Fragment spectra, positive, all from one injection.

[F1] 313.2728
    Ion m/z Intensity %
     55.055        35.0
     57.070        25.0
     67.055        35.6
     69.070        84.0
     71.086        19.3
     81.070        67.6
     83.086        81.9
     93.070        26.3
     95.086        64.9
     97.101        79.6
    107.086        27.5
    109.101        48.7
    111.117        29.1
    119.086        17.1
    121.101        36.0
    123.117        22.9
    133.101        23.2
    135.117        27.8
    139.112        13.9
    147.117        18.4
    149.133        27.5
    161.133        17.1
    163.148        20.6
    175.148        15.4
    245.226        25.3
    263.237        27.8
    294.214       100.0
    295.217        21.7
Fragment formulas: 97.101 C7H13+, 83.086 C6H11+, 69.070 C5H9+. Composition C19H37O3+; not identified further. Likely class: Fatty Acyls. (p = 1.00). Observed at 304 s.
Structure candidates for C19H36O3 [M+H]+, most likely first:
  11% CCCCCCCCC1OC1CCCCCCCC(=O)OC
  89% none of these

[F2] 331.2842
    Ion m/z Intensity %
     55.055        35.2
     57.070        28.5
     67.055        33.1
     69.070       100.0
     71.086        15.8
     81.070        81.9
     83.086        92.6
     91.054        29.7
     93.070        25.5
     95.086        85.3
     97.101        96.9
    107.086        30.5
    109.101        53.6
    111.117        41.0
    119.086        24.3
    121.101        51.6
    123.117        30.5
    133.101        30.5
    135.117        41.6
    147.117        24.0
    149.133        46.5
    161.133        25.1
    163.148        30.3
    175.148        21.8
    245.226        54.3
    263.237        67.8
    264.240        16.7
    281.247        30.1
Main product ions: 97.101 C7H13+, 83.086 C6H11+, 69.070 C5H9+. Tentatively methyl 10,18-dihydroxyoctadecanoate, COC(=O)CCCCCCCCC(O)CCCCCCCCO or a related isomer (C19H38O4, [M+H]+). Likely class: Fatty Acyls. (p = 0.51). Observed at 305 s.
Structure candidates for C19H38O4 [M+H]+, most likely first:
  18% methyl 9,18-dihydroxyoctadecanoate, COC(=O)CCCCCCCC(O)CCCCCCCCCO
  16% methyl 10,18-dihydroxyoctadecanoate, COC(=O)CCCCCCCCC(O)CCCCCCCCO
  4% methyl 9,10-dihydroxyoctadecanoate, CCCCCCCCC(O)C(O)CCCCCCCC(=O)OC
  62% none of these

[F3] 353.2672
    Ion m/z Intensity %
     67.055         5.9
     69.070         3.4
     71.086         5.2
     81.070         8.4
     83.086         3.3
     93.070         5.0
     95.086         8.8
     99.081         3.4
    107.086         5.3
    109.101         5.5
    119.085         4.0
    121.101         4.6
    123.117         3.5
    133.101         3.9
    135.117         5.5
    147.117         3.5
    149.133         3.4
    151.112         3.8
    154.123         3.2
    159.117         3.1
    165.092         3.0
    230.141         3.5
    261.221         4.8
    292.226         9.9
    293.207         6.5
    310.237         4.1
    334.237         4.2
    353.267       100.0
Ion C21H37O4+, likely [M+H]+ of C21H36O4; structure open. This scan alone may not settle the call. (p = 0.90). Observed at 305 s.

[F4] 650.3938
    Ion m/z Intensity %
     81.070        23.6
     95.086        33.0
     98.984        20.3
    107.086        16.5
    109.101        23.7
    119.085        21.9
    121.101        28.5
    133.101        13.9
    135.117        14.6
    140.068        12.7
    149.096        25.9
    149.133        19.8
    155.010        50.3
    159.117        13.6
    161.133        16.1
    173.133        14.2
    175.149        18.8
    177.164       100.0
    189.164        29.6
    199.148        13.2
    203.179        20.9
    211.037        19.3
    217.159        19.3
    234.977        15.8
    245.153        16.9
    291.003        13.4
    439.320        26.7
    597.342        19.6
Best ion formula, uncertain: C35H56NO10+. This scan alone may not settle the call. (p = 0.73). Observed at 305 s.

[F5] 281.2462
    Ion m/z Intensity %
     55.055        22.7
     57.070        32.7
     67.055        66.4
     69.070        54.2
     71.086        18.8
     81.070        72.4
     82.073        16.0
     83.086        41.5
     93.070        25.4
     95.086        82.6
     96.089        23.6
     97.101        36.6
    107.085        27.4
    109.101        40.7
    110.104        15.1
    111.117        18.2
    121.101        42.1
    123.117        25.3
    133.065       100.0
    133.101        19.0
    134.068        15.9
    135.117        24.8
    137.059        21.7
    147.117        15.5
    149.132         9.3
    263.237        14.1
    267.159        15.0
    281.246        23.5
Mass differences fit H2O to 263.237. Composition C18H33O2+; not identified further. (p = 1.00). Observed at 306 s.

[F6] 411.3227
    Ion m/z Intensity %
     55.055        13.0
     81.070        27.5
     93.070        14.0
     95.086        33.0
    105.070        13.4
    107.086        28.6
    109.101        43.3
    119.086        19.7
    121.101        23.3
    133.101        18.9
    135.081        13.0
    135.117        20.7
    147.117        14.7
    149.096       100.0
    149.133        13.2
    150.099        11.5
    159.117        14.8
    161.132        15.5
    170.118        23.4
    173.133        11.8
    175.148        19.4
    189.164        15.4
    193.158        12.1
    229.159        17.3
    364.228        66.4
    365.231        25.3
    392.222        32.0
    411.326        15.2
Best ion formula, uncertain: C28H43O2+. This scan alone may not settle the call. (p = 0.83). Observed at 306 s.

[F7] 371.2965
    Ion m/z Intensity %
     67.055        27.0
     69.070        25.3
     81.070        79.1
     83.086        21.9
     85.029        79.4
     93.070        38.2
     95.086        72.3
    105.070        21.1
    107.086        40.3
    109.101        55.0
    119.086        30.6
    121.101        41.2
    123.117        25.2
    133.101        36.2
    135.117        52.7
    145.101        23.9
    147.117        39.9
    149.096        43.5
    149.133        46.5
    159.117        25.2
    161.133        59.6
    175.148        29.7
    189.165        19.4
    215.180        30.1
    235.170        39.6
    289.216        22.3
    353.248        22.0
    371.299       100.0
Fragments with one fitting formula: 95.086 C7H11+, 85.029 C4H5O2+, 81.070 C6H9+. Formula: undetermined. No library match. Observed at 306 s.

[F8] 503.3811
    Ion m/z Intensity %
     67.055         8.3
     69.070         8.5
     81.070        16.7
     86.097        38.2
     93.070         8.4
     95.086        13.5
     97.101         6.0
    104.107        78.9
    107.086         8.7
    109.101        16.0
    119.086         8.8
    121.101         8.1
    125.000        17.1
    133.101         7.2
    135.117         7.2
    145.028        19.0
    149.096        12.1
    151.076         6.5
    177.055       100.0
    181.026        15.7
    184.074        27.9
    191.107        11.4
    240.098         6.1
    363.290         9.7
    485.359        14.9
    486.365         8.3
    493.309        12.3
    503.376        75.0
Fragments with one fitting formula: 104.107 C5H14NO+, 86.097 C5H12N+, 81.070 C6H9+. Formula: undetermined. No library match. Observed at 307 s.

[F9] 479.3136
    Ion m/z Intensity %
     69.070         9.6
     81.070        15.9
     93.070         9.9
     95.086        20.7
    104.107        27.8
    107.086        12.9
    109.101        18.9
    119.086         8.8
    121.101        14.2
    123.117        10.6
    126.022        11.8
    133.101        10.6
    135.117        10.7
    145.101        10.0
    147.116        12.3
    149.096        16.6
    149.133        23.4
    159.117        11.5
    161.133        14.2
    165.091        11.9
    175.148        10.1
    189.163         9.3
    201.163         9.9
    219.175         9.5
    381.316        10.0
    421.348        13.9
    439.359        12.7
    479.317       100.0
Fragments with one fitting formula: 149.133 C11H17+, 104.107 C5H14NO+, 95.086 C7H11+. Formula: undetermined. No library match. Observed at 307 s.

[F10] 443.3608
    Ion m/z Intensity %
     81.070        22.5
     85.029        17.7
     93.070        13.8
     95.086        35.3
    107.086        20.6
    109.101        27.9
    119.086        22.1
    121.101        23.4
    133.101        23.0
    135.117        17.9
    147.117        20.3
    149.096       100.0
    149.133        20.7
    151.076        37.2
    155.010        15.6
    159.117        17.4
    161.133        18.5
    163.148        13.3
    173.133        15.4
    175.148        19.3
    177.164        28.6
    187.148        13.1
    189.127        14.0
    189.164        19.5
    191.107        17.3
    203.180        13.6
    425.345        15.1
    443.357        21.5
Fragments with one fitting formula: 109.101 C8H13+, 95.086 C7H11+, 81.070 C6H9+. Candidate ion formulas, none certain: C28H47N2O2+, score 0.22. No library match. Observed at 307 s.

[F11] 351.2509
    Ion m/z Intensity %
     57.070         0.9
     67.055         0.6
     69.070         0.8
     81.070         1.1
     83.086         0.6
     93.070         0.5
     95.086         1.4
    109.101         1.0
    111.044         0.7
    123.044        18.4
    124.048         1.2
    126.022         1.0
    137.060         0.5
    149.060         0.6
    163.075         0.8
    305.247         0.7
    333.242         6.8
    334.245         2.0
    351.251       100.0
Mass differences fit H2O to 333.242. Best ion formula, uncertain: C21H35O4+. This scan alone may not settle the call. (p = 0.89). Observed at 309 s.

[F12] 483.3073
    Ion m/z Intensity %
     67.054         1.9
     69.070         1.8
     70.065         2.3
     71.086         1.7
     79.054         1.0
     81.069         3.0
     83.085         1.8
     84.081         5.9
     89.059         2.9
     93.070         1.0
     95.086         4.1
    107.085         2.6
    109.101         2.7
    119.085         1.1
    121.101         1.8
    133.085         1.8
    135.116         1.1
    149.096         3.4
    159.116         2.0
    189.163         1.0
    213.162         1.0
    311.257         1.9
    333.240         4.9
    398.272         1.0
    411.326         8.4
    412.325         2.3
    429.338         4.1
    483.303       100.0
Fragments with one fitting formula: 95.086 C7H11+, 84.081 C5H10N+, 81.069 C6H9+. Formula: undetermined. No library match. Observed at 309 s.

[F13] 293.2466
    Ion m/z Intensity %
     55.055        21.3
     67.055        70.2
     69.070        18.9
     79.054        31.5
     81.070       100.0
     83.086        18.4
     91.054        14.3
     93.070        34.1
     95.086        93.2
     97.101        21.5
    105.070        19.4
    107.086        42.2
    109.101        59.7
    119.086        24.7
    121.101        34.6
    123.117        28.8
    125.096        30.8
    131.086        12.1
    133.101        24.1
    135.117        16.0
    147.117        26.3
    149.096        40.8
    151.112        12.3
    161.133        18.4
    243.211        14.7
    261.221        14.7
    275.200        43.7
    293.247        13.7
Mass differences fit CH4O to 261.221. Peaks explained: 109.101 C8H13+, 95.086 C7H11+, 81.070 C6H9+, 67.055 C5H7+. Tentatively the lipid FA 18:3 methyl ester (C19H32O2, [M+H]+). (p = 0.57). Observed at 310 s.

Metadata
Source: Mus musculus
Acquired on: Q Exactive
Study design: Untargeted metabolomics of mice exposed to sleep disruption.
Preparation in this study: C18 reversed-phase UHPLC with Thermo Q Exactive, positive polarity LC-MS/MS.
Strain: C57BL/6N
Method: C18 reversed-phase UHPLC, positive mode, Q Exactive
Treatment: sleep disruption (group not specified)
Title: ONR MouseStudy
Repository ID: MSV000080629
